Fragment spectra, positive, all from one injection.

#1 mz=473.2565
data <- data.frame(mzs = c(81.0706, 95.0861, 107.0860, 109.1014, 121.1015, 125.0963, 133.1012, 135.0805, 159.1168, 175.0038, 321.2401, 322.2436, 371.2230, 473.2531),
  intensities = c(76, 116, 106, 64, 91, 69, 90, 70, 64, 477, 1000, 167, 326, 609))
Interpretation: By mass alone: 159.1168 C12H15+, 133.1012 C10H13+, 121.1015 C9H13+, 109.1014 C8H13+, 107.0860 C8H11+, 95.0861 C7H11+, 81.0706 C6H9+. No formula scored well. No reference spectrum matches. RT 609 s.

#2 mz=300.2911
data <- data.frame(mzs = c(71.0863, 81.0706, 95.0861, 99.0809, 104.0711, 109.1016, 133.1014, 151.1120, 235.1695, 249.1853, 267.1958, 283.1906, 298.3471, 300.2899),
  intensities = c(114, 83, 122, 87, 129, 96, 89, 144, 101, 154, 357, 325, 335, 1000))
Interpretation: Tentative composition C18H38NO2+. RT 609 s.

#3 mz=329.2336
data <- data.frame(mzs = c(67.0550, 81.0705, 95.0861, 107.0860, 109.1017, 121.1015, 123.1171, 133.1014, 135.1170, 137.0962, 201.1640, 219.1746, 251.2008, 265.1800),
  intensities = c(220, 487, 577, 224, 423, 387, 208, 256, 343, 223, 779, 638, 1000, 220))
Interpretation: Ion C18H33O5+, likely [M+H]+ of C18H32O5; structure open. (p = 0.89). RT 611 s.
Assigned peaks: 265.1800: C16H25O3+ (loss of C2H8O2); 251.2008: C16H27O2+ (loss of C2H6O3); 219.1746: C15H23O+; 201.1640: C15H21+; 137.0962: C9H13O+; 135.1170: C10H15+; 133.1014: C10H13+; 123.1171: C9H15+; 121.1015: C9H13+; 109.1017: C8H13+; 107.0860: C8H11+; 95.0861: C7H11+; 81.0705: C6H9+; 67.0550: C5H7+

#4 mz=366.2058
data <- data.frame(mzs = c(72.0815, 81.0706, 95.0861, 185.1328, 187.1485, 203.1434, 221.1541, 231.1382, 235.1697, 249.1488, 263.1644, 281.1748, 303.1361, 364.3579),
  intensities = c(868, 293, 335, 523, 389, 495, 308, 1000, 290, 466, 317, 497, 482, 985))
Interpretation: Tentative composition C21H29NNaO3+. (p = 0.56). RT 612 s.
Assigned peaks: 281.1748: C17H24NNaO+•; 263.1644: C16H23O3+; 249.1488: C15H21O3+; 235.1697: C15H23O2+; 231.1382: C15H19O2+; 221.1541: C14H21O2+; 203.1434: C14H19O+; 187.1485: C14H19+; 185.1328: C14H17+; 95.0861: C7H11+; 81.0706: C6H9+; 72.0815: C4H10N+

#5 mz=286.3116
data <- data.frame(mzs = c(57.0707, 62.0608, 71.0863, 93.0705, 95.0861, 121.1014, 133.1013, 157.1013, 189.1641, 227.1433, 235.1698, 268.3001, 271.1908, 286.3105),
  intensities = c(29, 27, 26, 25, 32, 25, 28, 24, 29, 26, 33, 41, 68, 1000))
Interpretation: Tentative composition C18H40NO+. RT 612 s.

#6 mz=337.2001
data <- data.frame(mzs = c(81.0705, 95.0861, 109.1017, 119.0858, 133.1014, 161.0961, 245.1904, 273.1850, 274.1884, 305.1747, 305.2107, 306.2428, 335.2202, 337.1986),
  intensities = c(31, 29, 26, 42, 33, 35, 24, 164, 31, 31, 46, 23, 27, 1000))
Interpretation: Ion C17H30NaO5+, likely [M+Na]+ of C17H30O5; structure open. This ion alone may not settle the call. (p = 0.81). RT 614 s.
Assigned peaks: 337.1986: precursor; 305.1747: C16H26NaO4+ (loss of CH4O); 245.1904: C17H25O+ (loss of H5NaO4); 161.0961: C11H13O+; 133.1014: C10H13+; 119.0858: C9H11+; 109.1017: C8H13+; 95.0861: C7H11+; 81.0705: C6H9+

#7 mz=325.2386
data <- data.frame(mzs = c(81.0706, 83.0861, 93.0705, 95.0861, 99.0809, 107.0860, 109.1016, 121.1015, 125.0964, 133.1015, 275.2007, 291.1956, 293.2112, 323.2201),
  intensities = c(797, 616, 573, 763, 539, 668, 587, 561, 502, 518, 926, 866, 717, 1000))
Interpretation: Ion C19H33O4+, likely [M+H]+ of C19H32O4; structure open. (p = 0.95). RT 614 s.
Assigned peaks: 293.2112: C18H29O3+ (loss of CH4O); 291.1956: C18H27O3+ (loss of CH6O); 275.2007: C18H27O2+ (loss of CH6O2); 133.1015: C10H13+; 125.0964: C8H13O+; 121.1015: C9H13+; 109.1016: C8H13+; 107.0860: C8H11+; 99.0809: C6H11O+; 95.0861: C7H11+; 93.0705: C7H9+; 83.0861: C6H11+; 81.0706: C6H9+

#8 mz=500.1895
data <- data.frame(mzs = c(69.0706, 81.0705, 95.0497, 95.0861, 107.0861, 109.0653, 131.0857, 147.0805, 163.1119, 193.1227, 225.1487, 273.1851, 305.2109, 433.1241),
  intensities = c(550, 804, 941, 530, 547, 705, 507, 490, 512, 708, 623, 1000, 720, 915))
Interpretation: By mass alone: 131.0857 C10H11+, 109.0653 C7H9O+, 107.0861 C8H11+, 95.0861 C7H11+, 95.0497 C6H7O+, 81.0705 C6H9+, 69.0706 C5H9+. Tentative formulas, best first: C21H30N3O11+ (score 0.27, explains 100%). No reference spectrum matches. RT 617 s.

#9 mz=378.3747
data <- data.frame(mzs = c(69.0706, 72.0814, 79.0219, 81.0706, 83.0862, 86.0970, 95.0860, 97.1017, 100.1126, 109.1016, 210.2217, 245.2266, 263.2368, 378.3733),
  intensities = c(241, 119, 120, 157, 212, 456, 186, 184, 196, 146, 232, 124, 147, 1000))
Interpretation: Tentative composition C25H48NO+. (p = 0.72). RT 618 s.
Assigned peaks: 378.3733: precursor; 263.2368: C18H31O+; 210.2217: C14H28N+; 109.1016: C8H13+; 100.1126: C6H14N+; 97.1017: C7H13+; 95.0860: C7H11+; 86.0970: C5H12N+; 83.0862: C6H11+; 81.0706: C6H9+; 72.0814: C4H10N+; 69.0706: C5H9+

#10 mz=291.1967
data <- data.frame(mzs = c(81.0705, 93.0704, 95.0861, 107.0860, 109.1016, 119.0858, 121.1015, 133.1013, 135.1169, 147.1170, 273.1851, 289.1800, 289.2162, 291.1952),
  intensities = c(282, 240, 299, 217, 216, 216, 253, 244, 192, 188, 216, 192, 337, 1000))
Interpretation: Composition C18H27O3+; not identified further. (p = 1.00). RT 619 s.
Assigned peaks: 291.1952: precursor; 273.1851: C18H25O2+ (loss of H2O); 147.1170: C11H15+; 135.1169: C10H15+; 133.1013: C10H13+; 121.1015: C9H13+; 119.0858: C9H11+; 109.1016: C8H13+; 107.0860: C8H11+; 95.0861: C7H11+; 93.0704: C7H9+; 81.0705: C6H9+

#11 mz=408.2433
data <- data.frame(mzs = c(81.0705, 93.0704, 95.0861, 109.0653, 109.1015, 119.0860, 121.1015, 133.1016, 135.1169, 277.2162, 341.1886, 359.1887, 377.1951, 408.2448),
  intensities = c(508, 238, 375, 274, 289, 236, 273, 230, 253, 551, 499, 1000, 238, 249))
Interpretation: Tentative formulas, best first: C19H38NO6S+ (score 0.66, explains 92%). Top candidate: [M+H]+ of C19H37NO6S. If C19H38NO6S+: main product ions: 359.1887 C18H31O5S+, 277.2162 C18H29O2+, 135.1169 C10H15+, 133.1016 C10H13+, 121.1015 C9H13+, 119.0860 C9H11+, 109.1015 C8H13+, 109.0653 C7H9O+, 95.0861 C7H11+, 93.0704 C7H9+, 81.0705 C6H9+. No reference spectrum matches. RT 623 s.

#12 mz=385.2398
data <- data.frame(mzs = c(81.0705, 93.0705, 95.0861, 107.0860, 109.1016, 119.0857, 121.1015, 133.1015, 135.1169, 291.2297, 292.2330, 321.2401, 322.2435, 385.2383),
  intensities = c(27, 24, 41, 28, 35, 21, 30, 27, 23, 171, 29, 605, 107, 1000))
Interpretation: By mass alone: 109.1016 C8H13+, 95.0861 C7H11+. No formula scored well. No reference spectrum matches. RT 624 s.

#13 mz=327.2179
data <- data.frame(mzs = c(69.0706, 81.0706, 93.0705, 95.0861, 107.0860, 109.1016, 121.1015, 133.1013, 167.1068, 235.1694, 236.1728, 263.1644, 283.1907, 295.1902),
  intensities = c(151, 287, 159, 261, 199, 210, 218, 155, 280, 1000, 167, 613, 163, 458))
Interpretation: Ion C18H31O5+, likely [M+H]+ of C18H30O5; structure open. (p = 0.77). RT 624 s.
Assigned peaks: 295.1902: C17H27O4+ (loss of CH4O); 283.1907: C16H27O4+ (loss of C2H4O); 263.1644: C16H23O3+ (loss of C2H8O2); 235.1694: C15H23O2+ (loss of C3H8O3); 167.1068: C10H15O2+; 133.1013: C10H13+; 121.1015: C9H13+; 109.1016: C8H13+; 107.0860: C8H11+; 95.0861: C7H11+; 93.0705: C7H9+; 81.0706: C6H9+; 69.0706: C5H9+

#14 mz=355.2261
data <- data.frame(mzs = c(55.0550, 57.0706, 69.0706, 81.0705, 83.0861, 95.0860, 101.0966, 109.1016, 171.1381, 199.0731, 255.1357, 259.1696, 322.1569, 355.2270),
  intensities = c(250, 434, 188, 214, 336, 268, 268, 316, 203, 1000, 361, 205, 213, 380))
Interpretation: Ion C16H36O6P+, likely [M+H]+ of C16H35O6P; structure open. A better scan would help confirm this. (p = 0.79). RT 626 s.
Assigned peaks: 355.2270: precursor; 255.1357: C10H24O5P+; 199.0731: C6H16O5P+; 171.1381: C10H19O2+; 109.1016: C8H13+; 101.0966: C6H13O+; 95.0860: C7H11+; 83.0861: C6H11+; 81.0705: C6H9+; 69.0706: C5H9+; 57.0706: C4H9+; 55.0550: C4H7+
Ranked candidates for C16H35O6P [M+H]+: CCCCOCCOP(=O)(OCCCC)OCCOCCCC (in silico) 12%; not listed 88%

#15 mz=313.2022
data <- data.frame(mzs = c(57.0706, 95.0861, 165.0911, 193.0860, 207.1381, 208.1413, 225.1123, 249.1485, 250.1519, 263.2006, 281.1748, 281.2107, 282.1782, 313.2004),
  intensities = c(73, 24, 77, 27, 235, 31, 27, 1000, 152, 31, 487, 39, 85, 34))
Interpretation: Ion C17H29O5+, likely [M+H]+ of C17H28O5; structure open. (p = 0.86). RT 626 s.
Assigned peaks: 313.2004: precursor; 281.1748: C16H25O4+ (loss of CH4O); 249.1485: C15H21O3+ (loss of C2H8O2); 207.1381: C13H19O2+; 165.0911: C10H13O2+; 57.0706: C4H9+

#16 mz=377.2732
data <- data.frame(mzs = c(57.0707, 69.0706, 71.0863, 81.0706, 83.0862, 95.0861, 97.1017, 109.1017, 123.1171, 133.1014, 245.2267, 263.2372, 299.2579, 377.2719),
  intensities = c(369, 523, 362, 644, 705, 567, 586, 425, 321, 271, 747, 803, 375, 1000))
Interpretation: Tentative formulas, best first: C20H41O4S+ (score 0.88, explains 100%). Top candidate: [M+H]+ of C20H40O4S. If C20H41O4S+: fragment formulas: 299.2579 C18H35O3+, 263.2372 C18H31O+, 245.2267 C18H29+, 133.1014 C10H13+, 123.1171 C9H15+, 109.1017 C8H13+, 97.1017 C7H13+, 95.0861 C7H11+, 83.0862 C6H11+, 81.0706 C6H9+, 71.0863 C5H11+, 69.0706 C5H9+, 57.0707 C4H9+. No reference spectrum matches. RT 627 s.

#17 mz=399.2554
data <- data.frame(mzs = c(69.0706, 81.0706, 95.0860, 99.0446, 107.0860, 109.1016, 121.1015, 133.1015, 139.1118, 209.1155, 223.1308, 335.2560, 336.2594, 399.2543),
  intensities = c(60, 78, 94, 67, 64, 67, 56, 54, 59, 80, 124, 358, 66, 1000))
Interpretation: By mass alone: 133.1015 C10H13+, 121.1015 C9H13+, 109.1016 C8H13+, 107.0860 C8H11+, 99.0446 C5H7O2+, 95.0860 C7H11+, 81.0706 C6H9+, 69.0706 C5H9+. No formula scored well. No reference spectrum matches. RT 627 s.

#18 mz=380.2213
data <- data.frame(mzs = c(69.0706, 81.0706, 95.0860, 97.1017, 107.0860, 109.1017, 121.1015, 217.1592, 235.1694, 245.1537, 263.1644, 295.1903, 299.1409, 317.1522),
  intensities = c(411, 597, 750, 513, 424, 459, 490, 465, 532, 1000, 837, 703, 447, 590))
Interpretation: By mass alone: 121.1015 C9H13+, 109.1017 C8H13+, 107.0860 C8H11+, 97.1017 C7H13+, 95.0860 C7H11+, 81.0706 C6H9+, 69.0706 C5H9+. No formula scored well. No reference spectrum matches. RT 628 s.

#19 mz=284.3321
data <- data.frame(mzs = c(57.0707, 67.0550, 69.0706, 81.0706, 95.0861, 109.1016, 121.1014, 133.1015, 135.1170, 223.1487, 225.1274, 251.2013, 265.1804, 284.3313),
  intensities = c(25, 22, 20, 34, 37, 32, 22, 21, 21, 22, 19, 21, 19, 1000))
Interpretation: Tentative composition C19H42N+. RT 628 s.

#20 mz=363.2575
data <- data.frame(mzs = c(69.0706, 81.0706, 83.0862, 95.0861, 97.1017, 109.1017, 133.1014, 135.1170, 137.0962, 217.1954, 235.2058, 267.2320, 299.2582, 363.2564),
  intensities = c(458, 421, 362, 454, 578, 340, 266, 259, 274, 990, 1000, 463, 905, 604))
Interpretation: By mass alone: 135.1170 C10H15+, 133.1014 C10H13+, 109.1017 C8H13+, 97.1017 C7H13+, 95.0861 C7H11+, 83.0862 C6H11+, 81.0706 C6H9+, 69.0706 C5H9+. Tentative formulas, best first: C19H39O4S+ (score 0.40, explains 100%). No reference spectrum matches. RT 628 s.

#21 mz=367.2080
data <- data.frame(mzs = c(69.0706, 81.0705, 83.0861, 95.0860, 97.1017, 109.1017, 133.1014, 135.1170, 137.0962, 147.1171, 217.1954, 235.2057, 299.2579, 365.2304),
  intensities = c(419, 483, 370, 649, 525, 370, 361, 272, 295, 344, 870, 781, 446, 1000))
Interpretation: By mass alone: 147.1171 C11H15+, 135.1170 C10H15+, 133.1014 C10H13+, 109.1017 C8H13+, 97.1017 C7H13+, 95.0860 C7H11+, 83.0861 C6H11+, 81.0705 C6H9+, 69.0706 C5H9+. No formula scored well. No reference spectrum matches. RT 628 s.

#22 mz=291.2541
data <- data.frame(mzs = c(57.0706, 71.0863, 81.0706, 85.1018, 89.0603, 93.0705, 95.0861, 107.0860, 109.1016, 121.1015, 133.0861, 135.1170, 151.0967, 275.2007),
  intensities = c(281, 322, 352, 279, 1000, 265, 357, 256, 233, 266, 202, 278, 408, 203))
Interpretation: Tentative composition C16H35O4+. (p = 0.59). RT 629 s.
Assigned peaks: 151.0967: C6H15O4+; 135.1170: C10H15+; 121.1015: C9H13+; 109.1016: C8H13+; 107.0860: C8H11+; 95.0861: C7H11+; 93.0705: C7H9+; 85.1018: C6H13+; 81.0706: C6H9+; 71.0863: C5H11+; 57.0706: C4H9+
Ranked candidates for C16H34O4 [M+H]+: 2-[2-(2-decoxyethoxy)ethoxy]ethanol, CCCCCCCCCCOCCOCCOCCO 19%; 2-[2-[2-(7-methylnonoxy)ethoxy]ethoxy]ethanol, CCC(C)CCCCCCOCCOCCOCCO 4%; 2-[2-[2-(3-methylnonoxy)ethoxy]ethoxy]ethanol, CCCCCCC(C)CCOCCOCCOCCO 3%; not listed 74%

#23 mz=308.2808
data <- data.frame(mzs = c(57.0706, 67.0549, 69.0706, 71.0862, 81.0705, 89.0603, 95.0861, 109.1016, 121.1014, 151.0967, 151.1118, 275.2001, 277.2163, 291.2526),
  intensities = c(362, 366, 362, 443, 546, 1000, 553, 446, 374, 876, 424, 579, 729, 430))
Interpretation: Tentative composition C16H38NO4+. A better scan would help confirm this. (p = 0.78). RT 629 s.
Assigned peaks: 291.2526: C16H35O4+ (loss of NH3); 151.1118: C10H15O+; 151.0967: C6H15O4+; 121.1014: C9H13+; 109.1016: C8H13+; 95.0861: C7H11+; 81.0705: C6H9+; 71.0862: C5H11+; 69.0706: C5H9+; 67.0549: C5H7+; 57.0706: C4H9+
Ranked candidates for C16H34O4 [M+NH4]+: 2-[2-(2-decoxyethoxy)ethoxy]ethanol, CCCCCCCCCCOCCOCCOCCO 28%; not listed 72%

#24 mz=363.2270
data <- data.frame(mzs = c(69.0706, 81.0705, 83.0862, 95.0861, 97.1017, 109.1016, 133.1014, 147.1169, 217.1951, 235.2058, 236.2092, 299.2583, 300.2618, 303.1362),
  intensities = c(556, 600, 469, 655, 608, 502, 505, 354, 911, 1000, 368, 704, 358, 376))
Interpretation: By mass alone: 147.1169 C11H15+, 133.1014 C10H13+, 109.1016 C8H13+, 97.1017 C7H13+, 95.0861 C7H11+, 83.0862 C6H11+, 81.0705 C6H9+, 69.0706 C5H9+. No formula scored well. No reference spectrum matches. RT 630 s.

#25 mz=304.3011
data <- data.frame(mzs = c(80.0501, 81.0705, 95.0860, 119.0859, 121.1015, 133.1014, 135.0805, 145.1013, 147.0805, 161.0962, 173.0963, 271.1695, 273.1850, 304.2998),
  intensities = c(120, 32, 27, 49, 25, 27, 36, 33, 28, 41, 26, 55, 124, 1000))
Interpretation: Composition C21H38N+; not identified further. A better scan would help confirm this. (p = 0.92). RT 630 s.
Assigned peaks: 304.2998: precursor; 145.1013: C11H13+; 133.1014: C10H13+; 121.1015: C9H13+; 119.0859: C9H11+; 95.0860: C7H11+; 81.0705: C6H9+; 80.0501: C5H6N+

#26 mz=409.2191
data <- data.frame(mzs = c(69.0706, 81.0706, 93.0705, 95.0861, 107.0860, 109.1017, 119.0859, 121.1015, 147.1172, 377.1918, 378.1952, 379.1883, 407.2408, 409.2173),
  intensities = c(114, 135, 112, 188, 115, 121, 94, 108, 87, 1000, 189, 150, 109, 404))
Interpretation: Precursor loses CH4O to 377.1918. By mass alone: 147.1172 C11H15+, 121.1015 C9H13+, 119.0859 C9H11+, 109.1017 C8H13+, 107.0860 C8H11+, 95.0861 C7H11+, 93.0705 C7H9+, 81.0706 C6H9+, 69.0706 C5H9+. Tentative formulas, best first: C17H33N2O9+ (score 0.15, explains 80%). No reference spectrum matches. RT 630 s.

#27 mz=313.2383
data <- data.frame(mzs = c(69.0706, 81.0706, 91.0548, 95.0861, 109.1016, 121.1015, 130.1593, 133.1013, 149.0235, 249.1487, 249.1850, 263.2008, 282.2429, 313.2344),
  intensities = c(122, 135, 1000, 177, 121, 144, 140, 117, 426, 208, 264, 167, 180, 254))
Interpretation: Ion C18H33O4+, likely [M+H]+ of C18H32O4; structure open. (p = 0.84). RT 631 s.
Assigned peaks: 313.2344: precursor; 263.2008: C17H27O2+ (loss of CH6O2); 249.1850: C16H25O2+ (loss of C2H8O2); 133.1013: C10H13+; 121.1015: C9H13+; 109.1016: C8H13+; 95.0861: C7H11+; 91.0548: C7H7+; 81.0706: C6H9+; 69.0706: C5H9+
Ranked candidates for C18H32O4 [M+H]+: dimethyl hexadec-2-enedioate, COC(=O)C=CCCCCCCCCCCCCC(=O)OC 30%; not listed 70%

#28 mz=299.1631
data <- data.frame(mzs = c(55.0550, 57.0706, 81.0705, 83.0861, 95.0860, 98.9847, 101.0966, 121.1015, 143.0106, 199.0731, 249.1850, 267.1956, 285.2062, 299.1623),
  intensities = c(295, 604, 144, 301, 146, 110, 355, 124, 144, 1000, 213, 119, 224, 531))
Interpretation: [M+H]+ of C12H27O6P; best candidate, uncertain: Bis(2-butoxyethyl) hydrogen phosphate, CCCCOCCOP(=O)(O)OCCOCCCC. (p = 0.69). RT 631 s.
Assigned peaks: 299.1623: precursor; 199.0731: C6H16O5P+; 143.0106: C2H8O5P+; 121.1015: C9H13+; 101.0966: C6H13O+; 98.9847: H4O4P+; 95.0860: C7H11+; 83.0861: C6H11+; 81.0705: C6H9+; 57.0706: C4H9+; 55.0550: C4H7+
Ranked candidates for C12H27O6P [M+H]+: Bis(2-butoxyethyl) hydrogen phosphate, CCCCOCCOP(=O)(O)OCCOCCCC 69%; bis[2-(2-methylpropoxy)ethyl] hydrogen phosphate, CC(C)COCCOP(=O)(O)OCCOCC(C)C 3%; not listed 28%

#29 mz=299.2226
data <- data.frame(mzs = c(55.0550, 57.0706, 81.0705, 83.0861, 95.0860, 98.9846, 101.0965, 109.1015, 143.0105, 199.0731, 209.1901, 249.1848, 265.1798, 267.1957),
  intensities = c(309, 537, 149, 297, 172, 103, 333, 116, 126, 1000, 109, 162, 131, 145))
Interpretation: Ion C17H31O4+, likely [M+H]+ of C17H30O4; structure open. (p = 0.84). RT 632 s.
Assigned peaks: 267.1957: C16H27O3+ (loss of CH4O); 265.1798: C16H25O3+ (loss of CH6O); 249.1848: C16H25O2+ (loss of CH6O2); 209.1901: C14H25O+ (loss of C3H6O3); 109.1015: C8H13+; 101.0965: C6H13O+; 95.0860: C7H11+; 83.0861: C6H11+; 81.0705: C6H9+; 57.0706: C4H9+; 55.0550: C4H7+

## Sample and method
Listed for the study as a whole: Synechococcus, environmental samples
Acquired on: Q Exactive HF-X
Preparation in this study: Solid-phase extracted (PPL) marine DOM samples; LC-MS/MS on Q Exactive HF-X, positive ionisation, MS2 acquisition.
Sample: method: positive mode, MS2, Q Exactive HF-X
Study: DOM Interlab-LCMS 2021 - lab 18
Keywords: DOM, Interlab LCMS
